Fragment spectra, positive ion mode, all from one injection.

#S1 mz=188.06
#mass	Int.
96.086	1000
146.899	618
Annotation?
Likely inorganic or metal-containing ion. This scan alone may not settle the call. Eluted at 195 s.

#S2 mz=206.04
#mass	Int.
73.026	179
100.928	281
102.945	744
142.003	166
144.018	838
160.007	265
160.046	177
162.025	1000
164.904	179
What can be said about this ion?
Likely siloxane background ion. This scan alone may not settle the call. The spectrum may be mixed. Eluted at 195 s.

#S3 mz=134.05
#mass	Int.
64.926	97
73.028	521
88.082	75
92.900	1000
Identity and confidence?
Likely inorganic or metal-containing ion. This scan alone may not settle the call. Eluted at 195 s.

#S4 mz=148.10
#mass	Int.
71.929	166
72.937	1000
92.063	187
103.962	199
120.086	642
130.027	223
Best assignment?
Likely inorganic or metal-containing ion. This scan alone may not settle the call. Eluted at 195 s.

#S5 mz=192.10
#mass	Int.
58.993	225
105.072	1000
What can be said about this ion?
Likely inorganic or metal-containing ion. This scan alone may not settle the call. Eluted at 195 s.

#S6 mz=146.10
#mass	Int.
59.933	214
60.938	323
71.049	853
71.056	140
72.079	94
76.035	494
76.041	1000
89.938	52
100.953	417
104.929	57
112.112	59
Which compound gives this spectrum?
Likely inorganic or metal-containing ion. This scan alone may not settle the call. Eluted at 195 s.

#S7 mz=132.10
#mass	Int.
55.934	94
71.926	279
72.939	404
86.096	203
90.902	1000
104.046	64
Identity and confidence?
Small ions: 86.096 C5H12N+. The spectrum may be mixed. Eluted at 195 s.

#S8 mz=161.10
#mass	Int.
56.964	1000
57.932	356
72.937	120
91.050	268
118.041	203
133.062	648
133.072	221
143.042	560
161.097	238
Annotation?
Likely inorganic or metal-containing ion. This scan alone may not settle the call. Eluted at 196 s.

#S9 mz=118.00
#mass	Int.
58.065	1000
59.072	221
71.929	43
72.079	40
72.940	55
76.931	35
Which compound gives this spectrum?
Likely inorganic or metal-containing ion. This scan alone may not settle the call. Eluted at 196 s.

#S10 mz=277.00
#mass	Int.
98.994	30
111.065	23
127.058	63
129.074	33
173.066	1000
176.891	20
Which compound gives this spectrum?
Likely inorganic or metal-containing ion. This scan alone may not settle the call. Eluted at 196 s.

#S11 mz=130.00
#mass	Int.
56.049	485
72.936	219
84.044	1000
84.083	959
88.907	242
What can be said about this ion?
Likely inorganic or metal-containing ion. This scan alone may not settle the call. Eluted at 196 s.

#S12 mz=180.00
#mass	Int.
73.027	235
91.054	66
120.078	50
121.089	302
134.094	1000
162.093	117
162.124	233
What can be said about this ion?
Likely inorganic or metal-containing ion. This scan alone may not settle the call. Eluted at 196 s.

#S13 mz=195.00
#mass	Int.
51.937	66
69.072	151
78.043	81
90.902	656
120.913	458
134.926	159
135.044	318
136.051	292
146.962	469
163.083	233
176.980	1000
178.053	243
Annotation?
Likely inorganic or metal-containing ion. Eluted at 196 s.

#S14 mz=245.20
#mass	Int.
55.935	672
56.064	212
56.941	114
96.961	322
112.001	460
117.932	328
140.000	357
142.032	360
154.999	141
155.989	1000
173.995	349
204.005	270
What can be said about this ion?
Likely inorganic or metal-containing ion. This scan alone may not settle the call. Eluted at 197 s.

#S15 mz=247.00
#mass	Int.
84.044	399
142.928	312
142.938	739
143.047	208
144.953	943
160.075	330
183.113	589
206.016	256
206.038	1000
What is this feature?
Likely inorganic or metal-containing ion. This scan alone may not settle the call. Eluted at 197 s.

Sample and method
Sample origin: Mus musculus
MS platform: ABI Sciex 5600 TripleTOF
Genotype: Ahr heterozygous (Ahr+/-)
Material: serum
Treatment: none (chow diet)
This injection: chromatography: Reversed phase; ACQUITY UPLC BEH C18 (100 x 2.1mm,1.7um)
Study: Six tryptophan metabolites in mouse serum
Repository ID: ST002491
